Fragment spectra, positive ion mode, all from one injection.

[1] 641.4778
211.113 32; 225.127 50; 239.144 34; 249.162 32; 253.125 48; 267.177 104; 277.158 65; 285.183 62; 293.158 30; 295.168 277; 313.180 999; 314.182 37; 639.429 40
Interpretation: Tentative composition C40H65O6+. Retention 883 s.
Peak formulas, by exact mass: 225.127 C16H17O+; 253.125 C17H17O2+; 277.158 C20H21O+; 285.183 C19H25O2+; 313.180 C20H25O3+

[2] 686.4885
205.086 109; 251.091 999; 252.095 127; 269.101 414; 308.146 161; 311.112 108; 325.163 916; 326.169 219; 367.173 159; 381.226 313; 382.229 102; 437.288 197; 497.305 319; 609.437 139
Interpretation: Tentative composition C39H69NNaO7+. This ion alone may not settle the call. Retention 880 s.
Peak formulas, by exact mass: 205.086 C12H13O3+

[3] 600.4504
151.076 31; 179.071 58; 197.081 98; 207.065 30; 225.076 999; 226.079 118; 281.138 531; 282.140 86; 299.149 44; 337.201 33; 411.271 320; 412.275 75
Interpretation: Tentative composition C33H62NO8+. Retention 883 s.
Peak formulas, by exact mass: 179.071 C10H11O3+; 197.081 C10H13O4+; 225.076 C11H13O5+; 281.138 C15H21O5+; 299.149 C15H23O6+; 411.271 C23H39O6+

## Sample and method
Species: Euphorbia abdelkuri
Mass spectrometer: Maxis II q-TOF
Preparation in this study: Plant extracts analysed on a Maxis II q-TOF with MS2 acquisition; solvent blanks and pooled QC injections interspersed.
Project: Various plant parts
